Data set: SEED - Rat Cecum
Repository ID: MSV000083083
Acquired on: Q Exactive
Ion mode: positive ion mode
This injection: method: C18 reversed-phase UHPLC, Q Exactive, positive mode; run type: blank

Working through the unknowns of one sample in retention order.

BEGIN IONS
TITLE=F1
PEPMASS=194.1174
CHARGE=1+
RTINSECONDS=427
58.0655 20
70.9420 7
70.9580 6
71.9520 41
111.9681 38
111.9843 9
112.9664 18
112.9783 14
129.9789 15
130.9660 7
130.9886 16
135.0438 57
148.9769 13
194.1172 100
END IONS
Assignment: Likely formula C11H16NO2 ([M]+, ion C11H16NO2+).

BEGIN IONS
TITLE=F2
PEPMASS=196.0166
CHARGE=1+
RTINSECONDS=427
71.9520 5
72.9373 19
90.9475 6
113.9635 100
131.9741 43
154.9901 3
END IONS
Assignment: Likely inorganic or metal-containing ion. Confidence 0.80.

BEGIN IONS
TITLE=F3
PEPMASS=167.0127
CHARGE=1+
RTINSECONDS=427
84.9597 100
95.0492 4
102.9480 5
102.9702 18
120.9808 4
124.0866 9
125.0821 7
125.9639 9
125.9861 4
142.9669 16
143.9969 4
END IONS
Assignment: Likely inorganic or metal-containing ion. Confidence 0.80.

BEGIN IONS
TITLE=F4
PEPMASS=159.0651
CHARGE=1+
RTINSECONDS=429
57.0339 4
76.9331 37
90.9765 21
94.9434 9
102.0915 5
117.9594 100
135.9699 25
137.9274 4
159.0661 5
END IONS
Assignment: Likely inorganic or metal-containing ion. Confidence 0.80.

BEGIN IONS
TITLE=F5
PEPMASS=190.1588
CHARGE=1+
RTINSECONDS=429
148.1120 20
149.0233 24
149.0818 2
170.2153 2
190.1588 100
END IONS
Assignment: Ion formula probably C13H20N+.

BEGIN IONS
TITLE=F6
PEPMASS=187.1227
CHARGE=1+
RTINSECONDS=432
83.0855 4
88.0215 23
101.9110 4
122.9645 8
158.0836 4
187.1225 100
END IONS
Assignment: Ion formula probably C12H15N2+. A better scan would help confirm this.

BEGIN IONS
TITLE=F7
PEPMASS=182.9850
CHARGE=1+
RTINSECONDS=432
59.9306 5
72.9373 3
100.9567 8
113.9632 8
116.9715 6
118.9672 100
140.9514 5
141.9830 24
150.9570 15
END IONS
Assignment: Likely inorganic or metal-containing ion. Confidence 0.80.

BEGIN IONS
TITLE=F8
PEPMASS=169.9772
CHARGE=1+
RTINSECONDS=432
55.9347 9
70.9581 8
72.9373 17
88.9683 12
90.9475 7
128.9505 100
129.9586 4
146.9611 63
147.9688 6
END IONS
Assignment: Likely inorganic or metal-containing ion. Confidence 0.80.
